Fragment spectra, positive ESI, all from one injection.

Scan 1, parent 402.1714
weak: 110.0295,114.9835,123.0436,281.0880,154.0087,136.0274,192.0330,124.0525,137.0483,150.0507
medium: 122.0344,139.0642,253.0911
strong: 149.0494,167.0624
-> Fragments with one fitting formula: 122.0344 C5H4N3O+. Formula: undetermined. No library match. It comes off at 0.4 min.

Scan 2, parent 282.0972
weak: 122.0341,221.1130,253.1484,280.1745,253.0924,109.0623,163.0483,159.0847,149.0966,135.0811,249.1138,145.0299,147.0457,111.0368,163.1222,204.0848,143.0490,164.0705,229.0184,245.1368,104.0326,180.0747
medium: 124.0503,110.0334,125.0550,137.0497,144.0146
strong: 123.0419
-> Fragments with one fitting formula: 149.0966 C10H13O+, 124.0503 C5H6N3O+. Formula: undetermined. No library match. It comes off at 1.1 min.

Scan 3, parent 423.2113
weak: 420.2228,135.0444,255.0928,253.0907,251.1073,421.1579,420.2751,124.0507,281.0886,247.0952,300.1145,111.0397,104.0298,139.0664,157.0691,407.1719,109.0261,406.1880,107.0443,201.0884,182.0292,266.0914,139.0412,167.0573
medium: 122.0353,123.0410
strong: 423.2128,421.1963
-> Fragments with one fitting formula: 124.0507 C5H6N3O+, 122.0353 C5H4N3O+. Formula: undetermined. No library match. It comes off at 2.3 min.

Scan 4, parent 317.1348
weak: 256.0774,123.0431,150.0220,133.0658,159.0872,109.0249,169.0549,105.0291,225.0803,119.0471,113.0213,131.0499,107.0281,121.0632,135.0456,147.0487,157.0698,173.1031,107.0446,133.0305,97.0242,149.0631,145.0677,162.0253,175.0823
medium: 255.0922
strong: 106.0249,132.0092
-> Fragments with one fitting formula: 173.1031 C6H13N4O2+. Formula: undetermined. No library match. It comes off at 2.6 min.

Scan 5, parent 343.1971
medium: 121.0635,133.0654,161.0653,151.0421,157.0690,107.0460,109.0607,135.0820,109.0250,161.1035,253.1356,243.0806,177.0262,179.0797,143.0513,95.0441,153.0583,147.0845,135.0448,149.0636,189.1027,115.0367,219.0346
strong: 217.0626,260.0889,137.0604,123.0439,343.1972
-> Formula: undetermined. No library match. It comes off at 2.9 min.

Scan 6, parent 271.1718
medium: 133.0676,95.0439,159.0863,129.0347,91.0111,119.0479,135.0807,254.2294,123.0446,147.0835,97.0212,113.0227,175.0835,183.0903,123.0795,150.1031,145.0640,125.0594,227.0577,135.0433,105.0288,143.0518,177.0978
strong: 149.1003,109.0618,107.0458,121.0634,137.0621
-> Fragments with one fitting formula: 125.0594 C7H9O2+. Formula: undetermined. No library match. It comes off at 3.0 min.

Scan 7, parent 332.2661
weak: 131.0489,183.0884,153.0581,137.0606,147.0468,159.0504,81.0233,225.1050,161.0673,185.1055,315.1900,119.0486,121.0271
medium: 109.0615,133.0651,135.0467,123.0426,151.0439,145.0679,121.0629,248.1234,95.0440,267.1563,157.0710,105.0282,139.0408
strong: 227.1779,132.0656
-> Fragments with one fitting formula: 132.0656 C5H10NO3+. Formula: undetermined. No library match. It comes off at 3.0 min.

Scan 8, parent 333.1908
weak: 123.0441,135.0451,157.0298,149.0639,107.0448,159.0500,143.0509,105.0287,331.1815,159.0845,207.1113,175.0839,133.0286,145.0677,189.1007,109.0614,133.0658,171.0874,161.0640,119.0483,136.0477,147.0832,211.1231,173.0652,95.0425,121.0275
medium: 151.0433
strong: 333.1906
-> Fragments with one fitting formula: 171.0874 C6H11N4O2+. Formula: undetermined. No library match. It comes off at 3.1 min.

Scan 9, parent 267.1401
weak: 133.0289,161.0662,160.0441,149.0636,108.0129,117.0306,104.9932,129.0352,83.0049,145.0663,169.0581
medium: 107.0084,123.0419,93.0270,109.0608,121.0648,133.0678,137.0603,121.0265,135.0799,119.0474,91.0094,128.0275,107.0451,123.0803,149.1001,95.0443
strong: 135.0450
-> Fragments with one fitting formula: 123.0803 C8H11O+, 121.0648 C8H9O+. Formula: undetermined. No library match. It comes off at 3.1 min.

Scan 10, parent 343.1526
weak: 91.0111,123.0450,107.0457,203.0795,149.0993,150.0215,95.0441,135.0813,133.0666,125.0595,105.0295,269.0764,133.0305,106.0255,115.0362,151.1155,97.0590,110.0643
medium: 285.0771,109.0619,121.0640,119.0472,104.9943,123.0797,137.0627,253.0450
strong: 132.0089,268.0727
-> Fragments with one fitting formula: 125.0595 C7H9O2+. Formula: undetermined. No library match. It comes off at 3.2 min.

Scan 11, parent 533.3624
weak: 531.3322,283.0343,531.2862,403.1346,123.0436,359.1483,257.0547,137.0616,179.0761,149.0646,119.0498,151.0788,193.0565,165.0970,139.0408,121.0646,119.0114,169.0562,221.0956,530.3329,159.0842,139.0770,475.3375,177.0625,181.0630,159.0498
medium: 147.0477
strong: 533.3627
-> Fragments with one fitting formula: 121.0646 C8H9O+. Formula: undetermined. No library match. It comes off at 3.3 min.

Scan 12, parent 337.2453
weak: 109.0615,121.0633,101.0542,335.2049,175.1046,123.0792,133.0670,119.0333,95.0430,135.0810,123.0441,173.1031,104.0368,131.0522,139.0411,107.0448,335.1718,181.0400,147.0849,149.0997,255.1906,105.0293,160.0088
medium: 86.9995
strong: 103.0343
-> Formula: undetermined. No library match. It comes off at 3.4 min.

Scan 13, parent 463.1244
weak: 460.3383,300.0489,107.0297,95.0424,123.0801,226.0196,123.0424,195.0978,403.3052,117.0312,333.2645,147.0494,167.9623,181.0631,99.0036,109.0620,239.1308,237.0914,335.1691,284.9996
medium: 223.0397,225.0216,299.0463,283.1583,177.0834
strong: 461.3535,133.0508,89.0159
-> Fragments with one fitting formula: 133.0508 C6H5N4+, 123.0801 C8H11O+. Formula: undetermined. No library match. It comes off at 3.8 min.

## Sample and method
Organism: Pseudo-nitzschia multistriata
Instrument: impact HD
Extract: methanol; C18 solid phase extraction
Material: culture supernatant (exometabolome)
Data set: Pseudo-nitzschia multistriata
